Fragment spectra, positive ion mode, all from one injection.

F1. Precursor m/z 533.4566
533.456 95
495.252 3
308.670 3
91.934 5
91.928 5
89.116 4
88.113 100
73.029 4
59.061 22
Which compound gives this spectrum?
Composition C32H62NaO4+; not identified further. This ion alone may not settle the call. Some main peaks are unassigned, so the spectrum may be mixed. Retention time: 7.0 min.

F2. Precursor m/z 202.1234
202.123 100 precursor
175.095 3
174.092 41 C11H12NO+ loss of C2H4
173.084 1
Best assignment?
[M+H]+ of C13H15NO; best candidate, uncertain: 6-ethoxy-2,4-dimethylquinoline, CCOc1ccc2nc(C)cc(C)c2c1. Likely class: Quinolines and derivatives. Retention time: 7.0 min.
Ranked candidates for C13H15NO [M+H]+: 6-ethoxy-2,4-dimethylquinoline, CCOc1ccc2nc(C)cc(C)c2c1, p=0.67; none of these, p=0.33

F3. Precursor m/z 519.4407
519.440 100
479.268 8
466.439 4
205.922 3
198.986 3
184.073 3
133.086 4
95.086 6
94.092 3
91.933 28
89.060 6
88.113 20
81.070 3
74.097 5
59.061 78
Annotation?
Tentative composition C31H60NaO4+. This ion alone may not settle the call. Some main peaks are unassigned, so the spectrum may be mixed. Retention time: 7.1 min.

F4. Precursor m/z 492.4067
102.128 100 C6H16N+
91.931 10
88.113 8 C5H14N+
60.082 5 C3H10N+
59.061 22
Annotation?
Tentative composition C30H54NO4+. Retention time: 7.1 min.

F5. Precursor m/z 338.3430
338.342 100 precursor
321.316 8 C22H41O+ loss of NH3
298.311 6 C19H40NO+ loss of C3H4
256.264 45 C16H34NO+ loss of C6H10
135.117 11 C10H15+
112.058 5
111.118 12 C8H15+
103.076 21
97.102 12 C7H13+
95.086 11 C7H11+
91.932 45
83.086 27 C6H11+
81.070 10 C6H9+
71.086 8 C5H11+
69.071 28 C5H9+
64.909 4
60.082 10 C3H10N+
59.061 28
59.050 6 C3H7O+
57.071 23 C4H9+
What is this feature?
Ion C22H44NO+, likely [M+H]+ of C22H43NO; structure open. Retention time: 7.1 min.
Ranked candidates for C22H43NO [M+H]+: N-cyclohexylhexadecanamide, CCCCCCCCCCCCCCCC(=O)NC1CCCCC1, p=0.37; none of these, p=0.63

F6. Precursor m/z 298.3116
298.311 100 precursor
226.111 5
103.077 6
97.102 5 C7H13+
95.086 11 C7H11+
89.060 5
87.045 7
83.087 4 C6H11+
81.071 9 C6H9+
74.061 20 C3H8NO+
69.071 10 C5H9+
59.061 5
57.071 5 C4H9+
Annotation?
Ion C19H40NO+, likely [M+H]+ of C19H39NO; structure open. Retention time: 7.1 min.

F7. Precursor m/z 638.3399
622.313 31
621.313 100 C33H51O7P2+ loss of NH3
621.223 5
462.491 3
377.092 16 C15H23O7P2+
321.028 23
241.063 4
223.052 20
147.117 13 C11H15+
91.929 10
90.055 3
88.113 6
69.035 4
59.061 17
57.071 20 C4H9+
What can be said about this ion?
Ion C33H54NO7P2+, likely [M+NH4]+ of C33H50O7P2; structure open. This scan alone may not settle the call. Retention time: 7.2 min.
Ranked candidates for C33H50O7P2 [M+NH4]+: CC(C)(C)c1ccc(OP2OCC3(CO2)COP(=O)(Oc2ccc(C(C)(C)C)cc2C(C)(C)C)OC3)c(C(C)(C)C)c1, p=0.39; none of these, p=0.61

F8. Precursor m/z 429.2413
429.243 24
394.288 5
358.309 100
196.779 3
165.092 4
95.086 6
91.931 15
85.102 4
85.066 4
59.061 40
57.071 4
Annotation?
Tentative composition C24H38KO4+. This scan alone may not settle the call. Some main peaks are unassigned, so the spectrum may be mixed. Retention time: 7.2 min.

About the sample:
Source: Homo sapiens
Acquired on: Q-Exactive
Preparation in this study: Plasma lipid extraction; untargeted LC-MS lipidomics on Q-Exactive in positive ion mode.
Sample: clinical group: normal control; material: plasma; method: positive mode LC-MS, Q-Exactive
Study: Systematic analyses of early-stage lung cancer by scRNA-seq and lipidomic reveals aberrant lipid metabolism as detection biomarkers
